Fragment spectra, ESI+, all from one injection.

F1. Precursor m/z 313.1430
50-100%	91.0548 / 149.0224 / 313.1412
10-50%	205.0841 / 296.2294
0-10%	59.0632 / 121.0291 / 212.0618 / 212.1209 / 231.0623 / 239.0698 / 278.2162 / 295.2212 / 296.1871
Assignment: [M+H]+ of C19H20O4; probably Benzyl butyl phthalate, CCCCOC(=O)c1ccccc1C(=O)OCc1ccccc1 or a near isomer. Likely class: Benzene and substituted derivatives. Estimated probability 0.79. Eluted at 5.3 min.
Annotated peaks: m/z 313.1412 C19H21O4+ (precursor); m/z 205.0841 C12H13O3+ loss of C7H8O; m/z 149.0224 C8H5O3+ loss of C11H16O; m/z 91.0548 C7H7+
Chance of each structure for C19H20O4 [M+H]+: Benzyl butyl phthalate, CCCCOC(=O)c1ccccc1C(=O)OCc1ccccc1: 0.44; other: 0.56

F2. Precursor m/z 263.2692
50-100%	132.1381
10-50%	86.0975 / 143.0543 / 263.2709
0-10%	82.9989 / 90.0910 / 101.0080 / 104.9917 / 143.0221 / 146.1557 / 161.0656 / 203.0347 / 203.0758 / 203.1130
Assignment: Ion formula probably C14H35N2O2+. This ion alone may not settle the call. Estimated probability 0.69. Eluted at 5.3 min.
Annotated peaks: m/z 263.2709 C14H35N2O2+ (precursor); m/z 132.1381 C7H18NO+ loss of C7H17NO; m/z 86.0975 C5H12N+ loss of C9H23NO2

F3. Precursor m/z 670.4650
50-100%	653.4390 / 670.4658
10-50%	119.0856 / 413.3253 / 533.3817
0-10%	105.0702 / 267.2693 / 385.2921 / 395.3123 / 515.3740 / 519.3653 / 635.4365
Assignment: Ion C40H64NO7+, likely [M+NH4]+ of C40H60O7; structure open. Estimated probability 0.79. Eluted at 5.4 min.
Annotated peaks: m/z 670.4658 C40H64NO7+ (precursor); m/z 653.4390 C40H61O7+ loss of NH3; m/z 533.3817 C32H53O6+ loss of C8H11NO; m/z 515.3740 C32H51O5+ loss of C8H13NO2; m/z 413.3253 C24H45O5+; m/z 267.2693 C18H35O+; m/z 119.0856 C9H11+
Chance of each structure for C40H60O7 [M+NH4]+: CCCCCCCCCCCCCCCCCC(=O)OCC(O)C1OC(c2ccc(C)cc2)OC2COC(c3ccc(C)cc3)OC21: 0.30; CCCCCCCCCCCCCCCCCC(=O)OCC(O)C1OC(c2ccc(C)c(C)c2)OC2COC(c3ccccc3)OC21 (in silico): 0.03; CCCCCCCCCCCCCCCC(=O)OCC(O)C1OC(c2ccc(CC)cc2)OC2COC(c3ccc(CC)cc3)OC21 (in silico): 0.03; other: 0.64

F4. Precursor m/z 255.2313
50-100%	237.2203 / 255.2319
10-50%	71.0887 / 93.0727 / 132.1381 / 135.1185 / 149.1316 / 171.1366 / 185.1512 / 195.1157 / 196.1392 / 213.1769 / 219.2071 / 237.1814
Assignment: Composition C16H31O2+; not identified further. Eluted at 5.9 min.

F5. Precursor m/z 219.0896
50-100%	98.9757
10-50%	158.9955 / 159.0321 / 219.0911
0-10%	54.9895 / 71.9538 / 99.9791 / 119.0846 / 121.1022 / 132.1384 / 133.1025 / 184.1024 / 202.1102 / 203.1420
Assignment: Reads as metal adduct ion. Estimated probability 0.71. Eluted at 5.2 min.

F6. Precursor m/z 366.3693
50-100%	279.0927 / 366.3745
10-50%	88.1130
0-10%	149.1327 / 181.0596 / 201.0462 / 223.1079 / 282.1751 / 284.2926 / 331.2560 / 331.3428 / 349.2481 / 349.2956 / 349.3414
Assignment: Ion formula probably C24H48NO+. Eluted at 5.4 min.

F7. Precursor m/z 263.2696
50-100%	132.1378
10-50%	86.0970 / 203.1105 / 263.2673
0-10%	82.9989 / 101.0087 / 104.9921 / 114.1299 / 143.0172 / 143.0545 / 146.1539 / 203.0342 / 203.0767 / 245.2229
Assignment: The ion at 132.1378 would be the monomer if this is a proton-bound dimer. Fragments with one fitting formula: 132.1378 C7H18NO+. No formula scored well. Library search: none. Eluted at 5.8 min.

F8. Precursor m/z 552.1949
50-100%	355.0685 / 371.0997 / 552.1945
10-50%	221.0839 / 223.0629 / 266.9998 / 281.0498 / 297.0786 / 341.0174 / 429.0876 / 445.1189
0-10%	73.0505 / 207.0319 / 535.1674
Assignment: No formula scored well. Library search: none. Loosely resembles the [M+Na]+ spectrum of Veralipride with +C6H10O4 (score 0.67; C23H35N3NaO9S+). Eluted at 5.3 min.

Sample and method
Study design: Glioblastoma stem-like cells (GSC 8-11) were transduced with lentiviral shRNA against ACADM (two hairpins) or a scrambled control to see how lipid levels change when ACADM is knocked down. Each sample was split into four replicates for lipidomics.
Sample metadata: run type: standard; material: standard lipid mix
Study: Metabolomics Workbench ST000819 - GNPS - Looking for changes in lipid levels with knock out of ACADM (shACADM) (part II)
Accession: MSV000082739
